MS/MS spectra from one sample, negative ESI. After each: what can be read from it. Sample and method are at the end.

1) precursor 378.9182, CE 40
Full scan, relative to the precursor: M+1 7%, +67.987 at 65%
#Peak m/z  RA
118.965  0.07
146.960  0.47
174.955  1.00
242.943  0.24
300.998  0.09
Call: Likely inorganic or metal-containing ion. (p = 0.80). Retention 11.0 min.

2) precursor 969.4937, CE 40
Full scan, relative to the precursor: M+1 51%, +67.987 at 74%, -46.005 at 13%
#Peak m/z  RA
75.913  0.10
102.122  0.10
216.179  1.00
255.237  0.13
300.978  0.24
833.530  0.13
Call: Best ion formula, uncertain: C47H77F3O15P-. This ion alone may not settle the call. Some main peaks are unassigned, so the spectrum may be mixed. Retention 11.0 min.

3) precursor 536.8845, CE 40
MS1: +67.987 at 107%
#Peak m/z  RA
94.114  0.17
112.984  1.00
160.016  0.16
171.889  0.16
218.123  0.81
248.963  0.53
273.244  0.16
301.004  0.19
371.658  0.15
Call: Likely inorganic or metal-containing ion. A better scan would help confirm this. (p = 0.78). Retention 11.0 min.

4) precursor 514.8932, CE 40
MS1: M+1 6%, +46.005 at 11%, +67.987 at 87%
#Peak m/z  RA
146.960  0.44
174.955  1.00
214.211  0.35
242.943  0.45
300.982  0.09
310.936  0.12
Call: Likely inorganic or metal-containing ion. A better scan would help confirm this. (p = 0.78). Retention 11.0 min.

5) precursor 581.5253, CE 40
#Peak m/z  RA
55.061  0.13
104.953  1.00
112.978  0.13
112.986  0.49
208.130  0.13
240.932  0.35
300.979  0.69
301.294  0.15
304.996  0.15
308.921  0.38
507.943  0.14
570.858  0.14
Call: Likely inorganic or metal-containing ion. (p = 0.80) The spectrum may be mixed. Retention 11.0 min.

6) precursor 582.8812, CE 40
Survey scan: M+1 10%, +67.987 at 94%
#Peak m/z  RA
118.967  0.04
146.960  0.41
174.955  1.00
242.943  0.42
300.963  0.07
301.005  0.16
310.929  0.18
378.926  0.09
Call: Likely inorganic or metal-containing ion. (p = 0.80). Retention 11.0 min.

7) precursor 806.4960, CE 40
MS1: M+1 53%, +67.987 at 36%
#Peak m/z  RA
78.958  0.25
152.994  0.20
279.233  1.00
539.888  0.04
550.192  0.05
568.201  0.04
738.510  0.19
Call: Best ion formula, uncertain: C42H74NNaO10P-. This ion alone may not settle the call. Retention 11.0 min.

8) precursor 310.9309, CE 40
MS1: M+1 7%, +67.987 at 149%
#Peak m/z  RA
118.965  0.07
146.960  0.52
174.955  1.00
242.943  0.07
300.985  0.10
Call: Likely inorganic or metal-containing ion. (p = 0.80). Retention 11.0 min.

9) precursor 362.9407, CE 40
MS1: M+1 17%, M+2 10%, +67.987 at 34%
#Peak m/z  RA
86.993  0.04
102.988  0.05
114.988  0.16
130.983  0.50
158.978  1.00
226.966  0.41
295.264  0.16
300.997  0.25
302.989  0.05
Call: Likely inorganic or metal-containing ion. (p = 0.80). Retention 11.0 min.

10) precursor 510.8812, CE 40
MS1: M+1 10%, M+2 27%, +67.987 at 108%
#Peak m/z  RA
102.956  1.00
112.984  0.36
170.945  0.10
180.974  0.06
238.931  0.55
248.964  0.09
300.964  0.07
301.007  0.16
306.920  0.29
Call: Likely inorganic or metal-containing ion. (p = 0.80). Retention 11.0 min.

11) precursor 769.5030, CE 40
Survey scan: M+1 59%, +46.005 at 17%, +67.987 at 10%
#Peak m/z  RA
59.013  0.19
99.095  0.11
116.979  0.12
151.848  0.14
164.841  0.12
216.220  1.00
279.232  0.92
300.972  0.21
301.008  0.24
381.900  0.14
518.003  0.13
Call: Best ion formula, uncertain: C42H74O10P-. Some main peaks are unassigned, so the spectrum may be mixed. Retention 11.0 min.

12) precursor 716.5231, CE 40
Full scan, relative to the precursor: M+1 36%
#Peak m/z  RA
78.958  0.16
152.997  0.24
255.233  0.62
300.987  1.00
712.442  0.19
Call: Best ion formula, uncertain: C39H75NO8P-. Retention 11.0 min.

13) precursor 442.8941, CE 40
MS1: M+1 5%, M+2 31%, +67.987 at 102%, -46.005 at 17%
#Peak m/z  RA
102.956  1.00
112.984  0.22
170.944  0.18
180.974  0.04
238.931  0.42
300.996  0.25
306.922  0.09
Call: Likely inorganic or metal-containing ion. (p = 0.80). Retention 11.0 min.

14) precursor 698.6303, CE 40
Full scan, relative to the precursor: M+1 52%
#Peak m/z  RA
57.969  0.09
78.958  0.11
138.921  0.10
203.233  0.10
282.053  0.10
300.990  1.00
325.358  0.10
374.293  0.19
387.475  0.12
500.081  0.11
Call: Best ion formula, uncertain: C42H84NO6-. Some main peaks are unassigned, so the spectrum may be mixed. Retention 11.0 min.

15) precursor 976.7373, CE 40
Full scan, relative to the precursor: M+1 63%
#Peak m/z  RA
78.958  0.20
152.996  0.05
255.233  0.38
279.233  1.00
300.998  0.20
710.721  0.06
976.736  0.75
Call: Best ion formula, uncertain: C57H103NO9P-. Retention 11.0 min.

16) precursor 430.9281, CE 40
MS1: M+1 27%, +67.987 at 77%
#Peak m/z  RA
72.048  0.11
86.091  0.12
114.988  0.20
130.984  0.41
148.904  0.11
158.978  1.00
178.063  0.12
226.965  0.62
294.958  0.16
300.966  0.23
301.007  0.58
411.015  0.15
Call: Likely inorganic or metal-containing ion. (p = 0.80). Retention 11.1 min.

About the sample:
Sample origin: Triticum aestivum
Mass spectrometer: Thermo Q Exactive HF-X Orbitrap
Run details: material: grain; strain: Zhoumai 22; extract: 80% methanol; method: negative polarity, C18; cultivar: ZM22; chromatography: Reversed phase; Thermo Hypersil GOLD C18 (100 x 2.1mm, 1.9um)
Study: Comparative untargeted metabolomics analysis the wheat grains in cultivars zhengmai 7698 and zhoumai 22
